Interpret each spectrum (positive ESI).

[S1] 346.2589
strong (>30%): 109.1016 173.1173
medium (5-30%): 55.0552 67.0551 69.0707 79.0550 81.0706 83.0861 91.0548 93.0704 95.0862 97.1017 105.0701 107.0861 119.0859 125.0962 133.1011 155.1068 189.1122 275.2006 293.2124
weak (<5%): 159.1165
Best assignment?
Ion C18H36NO5+, likely [M+NH4]+ of C18H32O5; structure open. Likely class: Fatty Acyls. RT = 2.5 min.
Peaks:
- 55.0552 C4H7+
- 67.0551 C5H7+
- 69.0707 C5H9+
- 79.0550 C6H7+
- 81.0706 C6H9+
- 83.0861 C6H11+
- 91.0548 C7H7+
- 93.0704 C7H9+
- 95.0862 C7H11+
- 97.1017 C7H13+
- 105.0701 C8H9+
- 107.0861 C8H11+
- 109.1016 C8H13+
- 119.0859 C9H11+
- 125.0962 C8H13O+
- 133.1011 C10H13+
- 155.1068 C9H15O2+
- 173.1173 C9H17O3+
- 189.1122 C9H17O4+
- 275.2006 C18H27O2+ (H9NO3 lost)
- 293.2124 C18H29O3+ (2 H2O + NH3 lost)

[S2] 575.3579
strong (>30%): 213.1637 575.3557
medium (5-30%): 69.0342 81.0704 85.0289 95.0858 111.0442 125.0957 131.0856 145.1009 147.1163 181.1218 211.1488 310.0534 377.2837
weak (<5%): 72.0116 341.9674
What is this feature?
Tentative composition C33H51O8+. This scan alone may not settle the call. RT = 2.5 min.
Peaks:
- 69.0342 C4H5O+
- 81.0704 C6H9+
- 85.0289 C4H5O2+
- 95.0858 C7H11+
- 111.0442 C6H7O2+
- 125.0957 C8H13O+
- 131.0856 C10H11+
- 145.1009 C11H13+
- 147.1163 C11H15+
- 181.1218 C11H17O2+
- 211.1488 C16H19+
- 213.1637 C16H21+
- 377.2837 C27H37O+
- 575.3557 C33H51O8+ precursor

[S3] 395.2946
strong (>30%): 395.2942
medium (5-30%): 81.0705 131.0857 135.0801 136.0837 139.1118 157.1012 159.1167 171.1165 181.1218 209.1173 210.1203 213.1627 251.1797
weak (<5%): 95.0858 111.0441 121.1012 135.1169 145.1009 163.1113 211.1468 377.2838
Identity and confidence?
Tentative composition C27H39O2+. This ion alone may not settle the call. RT = 2.5 min.
Peaks:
- 81.0705 C6H9+
- 95.0858 C7H11+
- 111.0441 C6H7O2+
- 121.1012 C9H13+
- 131.0857 C10H11+
- 135.0801 C9H11O+
- 135.1169 C10H15+
- 139.1118 C9H15O+
- 145.1009 C11H13+
- 157.1012 C12H13+
- 159.1167 C12H15+
- 163.1113 C11H15O+
- 171.1165 C13H15+
- 181.1218 C11H17O2+
- 251.1797 C19H23+
- 377.2838 C27H37O+ (H2O lost)
- 395.2942 C27H39O2+ precursor

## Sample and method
Organism or sample type: Solanum tuberosum
Acquired on: Orbitrap
Material: tuber skin (periderm)
Extract: methanol with 1% acetic acid
